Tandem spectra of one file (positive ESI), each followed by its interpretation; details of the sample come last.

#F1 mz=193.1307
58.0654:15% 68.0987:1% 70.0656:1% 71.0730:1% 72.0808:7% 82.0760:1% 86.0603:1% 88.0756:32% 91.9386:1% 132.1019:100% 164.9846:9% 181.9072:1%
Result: Tentative composition C9H18N2NaO+. Another ion of the same compound would help confirm this. tR 36 s.

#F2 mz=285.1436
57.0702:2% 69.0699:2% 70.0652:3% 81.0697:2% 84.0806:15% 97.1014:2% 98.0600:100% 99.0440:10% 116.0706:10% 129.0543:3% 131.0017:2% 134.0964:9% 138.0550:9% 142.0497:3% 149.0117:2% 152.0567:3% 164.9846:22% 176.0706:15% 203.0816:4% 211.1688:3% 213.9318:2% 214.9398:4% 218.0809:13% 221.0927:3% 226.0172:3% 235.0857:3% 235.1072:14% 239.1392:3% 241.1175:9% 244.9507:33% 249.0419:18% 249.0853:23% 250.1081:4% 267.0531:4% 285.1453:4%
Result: Tentative composition C13H21N2O5+. (p = 0.57). tR 134 s.
Annotated peaks: 285.1453 C13H21N2O5+ (precursor); 241.1175 C11H17N2O4+ (loss of C2H4O); 235.1072 C12H15N2O3+ (loss of CH6O2); 218.0809 C12H12NO3+ (loss of CH9NO2); 176.0706 C10H10NO2+ (loss of C3H11NO3); 138.0550 C7H8NO2+ (loss of C6H13NO3); 134.0964 C9H12N+ (loss of C4H9NO5); 116.0706 C5H10NO2+ (loss of C8H11NO3); 99.0440 C5H7O2+ (loss of C8H14N2O3); 98.0600 C5H8NO+ (loss of C8H13NO4); 84.0806 C5H10N+

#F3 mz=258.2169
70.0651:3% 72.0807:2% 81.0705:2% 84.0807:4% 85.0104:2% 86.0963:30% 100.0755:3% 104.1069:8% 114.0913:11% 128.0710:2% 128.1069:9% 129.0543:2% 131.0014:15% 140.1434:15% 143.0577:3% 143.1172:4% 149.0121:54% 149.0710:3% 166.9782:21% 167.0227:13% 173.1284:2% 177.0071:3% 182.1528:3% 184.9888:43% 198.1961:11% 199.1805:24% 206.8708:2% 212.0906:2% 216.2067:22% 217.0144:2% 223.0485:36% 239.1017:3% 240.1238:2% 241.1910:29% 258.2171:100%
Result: Neutral losses: NH3 to 241.1910, C2H2O to 216.2067, C2H4O2 to 198.1961. Small ions: 140.1434 C9H18N+, 128.1069 C7H14NO+, 114.0913 C6H12NO+, 104.1069 C5H14NO+, 100.0755 C5H10NO+, 86.0963 C5H12N+, 84.0807 C5H10N+, 70.0651 C4H8N+. Often a marker: 86.0963 (leucine or isoleucine immonium); isomers are possible. tR 138 s.

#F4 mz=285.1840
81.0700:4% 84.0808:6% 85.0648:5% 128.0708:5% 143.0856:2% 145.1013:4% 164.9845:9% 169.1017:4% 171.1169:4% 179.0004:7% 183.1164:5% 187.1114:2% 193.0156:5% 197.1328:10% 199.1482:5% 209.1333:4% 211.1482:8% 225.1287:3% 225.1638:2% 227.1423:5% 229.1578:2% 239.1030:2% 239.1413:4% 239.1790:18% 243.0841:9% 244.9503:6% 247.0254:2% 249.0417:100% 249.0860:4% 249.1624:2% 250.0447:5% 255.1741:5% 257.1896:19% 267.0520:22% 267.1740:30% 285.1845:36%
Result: Ion formula C19H25O2+; adduct and structure open. This scan alone may not settle the call. Some main peaks are unassigned, so the spectrum may be mixed. tR 143 s.

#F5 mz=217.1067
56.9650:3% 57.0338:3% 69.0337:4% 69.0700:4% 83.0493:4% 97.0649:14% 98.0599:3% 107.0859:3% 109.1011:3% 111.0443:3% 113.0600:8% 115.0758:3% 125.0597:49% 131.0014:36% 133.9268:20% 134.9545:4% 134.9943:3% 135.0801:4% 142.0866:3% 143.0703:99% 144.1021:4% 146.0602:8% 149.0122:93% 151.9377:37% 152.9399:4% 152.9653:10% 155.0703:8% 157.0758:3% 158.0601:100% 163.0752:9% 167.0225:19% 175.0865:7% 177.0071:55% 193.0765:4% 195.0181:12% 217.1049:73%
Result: Small ions: 155.0703 C8H11O3+, 143.0703 C7H11O3+, 125.0597 C7H9O2+, 113.0600 C6H9O2+, 97.0649 C6H9O+. tR 160 s.

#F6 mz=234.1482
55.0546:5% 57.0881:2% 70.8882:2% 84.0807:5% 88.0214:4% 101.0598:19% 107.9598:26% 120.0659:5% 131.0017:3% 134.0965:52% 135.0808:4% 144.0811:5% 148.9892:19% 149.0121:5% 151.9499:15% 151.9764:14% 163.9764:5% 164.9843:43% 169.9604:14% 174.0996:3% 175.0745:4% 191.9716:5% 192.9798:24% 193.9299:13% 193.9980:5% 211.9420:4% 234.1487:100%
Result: Tentative composition C14H20NO2+. tR 184 s.

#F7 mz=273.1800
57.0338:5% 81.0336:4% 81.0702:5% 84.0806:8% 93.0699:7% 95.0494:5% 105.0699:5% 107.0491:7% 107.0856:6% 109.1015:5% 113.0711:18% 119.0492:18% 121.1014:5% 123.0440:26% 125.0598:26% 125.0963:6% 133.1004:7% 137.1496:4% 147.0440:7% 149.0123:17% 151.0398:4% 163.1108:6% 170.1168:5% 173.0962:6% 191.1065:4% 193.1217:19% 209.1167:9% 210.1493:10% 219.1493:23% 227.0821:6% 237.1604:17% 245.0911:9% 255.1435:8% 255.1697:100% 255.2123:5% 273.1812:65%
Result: Ion formula C13H25N2O4+; adduct and structure open. This scan alone may not settle the call. (p = 0.93). tR 185 s.
Annotated peaks: 273.1812 C13H25N2O4+ (precursor); 255.1697 C13H23N2O3+ (loss of H2O); 237.1604 C13H21N2O2+ (loss of 2 H2O); 219.1493 C13H19N2O+ (loss of 3 H2O); 210.1493 C12H20NO2+ (loss of CH5NO2); 209.1167 C12H17O3+ (loss of CH8N2O); 193.1217 C12H17O2+ (loss of CH8N2O2); 191.1065 C12H15O2+ (loss of CH10N2O2); 173.0962 C12H13O+ (loss of CH12N2O3); 170.1168 C9H16NO2+ (loss of C4H9NO2); 163.1108 C11H15O+ (loss of C2H10N2O3); 147.0440 C9H7O2+ (loss of C4H18N2O2); 133.1004 C10H13+ (loss of C3H12N2O4); 125.0963 C8H13O+ (loss of C5H12N2O3); 125.0598 C7H9O2+ (loss of C6H16N2O2); 123.0440 C7H7O2+ (loss of C6H18N2O2); 121.1014 C9H13+ (loss of C4H12N2O4); 119.0492 C8H7O+ (loss of C5H18N2O3); 113.0711 C5H9N2O+ (loss of C8H16O3); 109.1015 C8H13+ (loss of C5H12N2O4); 107.0856 C8H11+ (loss of C5H14N2O4); 107.0491 C7H7O+ (loss of C6H18N2O3); 105.0699 C8H9+ (loss of C5H16N2O4); 95.0494 C6H7O+ (loss of C7H18N2O3); 93.0699 C7H9+ (loss of C6H16N2O4); 84.0806 C5H10N+ (loss of C8H15NO4); 81.0702 C6H9+ (loss of C7H16N2O4); 81.0336 C5H5O+ (loss of C8H20N2O3); 57.0338 C3H5O+

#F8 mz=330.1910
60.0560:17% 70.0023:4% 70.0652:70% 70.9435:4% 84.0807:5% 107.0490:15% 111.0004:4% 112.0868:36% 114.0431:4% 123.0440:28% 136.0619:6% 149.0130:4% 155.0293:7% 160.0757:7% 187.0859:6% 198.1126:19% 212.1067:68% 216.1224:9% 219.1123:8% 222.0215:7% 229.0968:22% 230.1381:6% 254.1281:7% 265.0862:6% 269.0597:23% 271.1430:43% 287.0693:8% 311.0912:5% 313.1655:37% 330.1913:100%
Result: [M+H]+ of C17H23N5O2; a weak lead is H-Arg-4MbetaNA, COc1cc(NC(=O)C(N)CCCN=C(N)N)cc2ccccc12 or something close to it. (p = 0.59). tR 195 s.
Annotated peaks: 330.1913 C17H24N5O2+ (precursor); 313.1655 C17H21N4O2+ (loss of NH3); 254.1281 C15H16N3O+ (loss of C2H8N2O); 229.0968 C13H13N2O2+ (loss of C4H11N3); 219.1123 C12H15N2O2+ (loss of C5H9N3); 212.1067 C14H14NO+ (loss of C3H10N4O); 187.0859 C11H11N2O+ (loss of C6H13N3O); 160.0757 C10H10NO+ (loss of C7H14N4O); 136.0619 C5H6N5+ (loss of C12H18O2); 123.0440 C7H7O2+; 112.0868 C5H10N3+; 107.0490 C7H7O+; 84.0807 C5H10N+; 70.0652 C4H8N+

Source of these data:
Organism or sample type: Elephas maximus
MS platform: Q Exactive
Preparation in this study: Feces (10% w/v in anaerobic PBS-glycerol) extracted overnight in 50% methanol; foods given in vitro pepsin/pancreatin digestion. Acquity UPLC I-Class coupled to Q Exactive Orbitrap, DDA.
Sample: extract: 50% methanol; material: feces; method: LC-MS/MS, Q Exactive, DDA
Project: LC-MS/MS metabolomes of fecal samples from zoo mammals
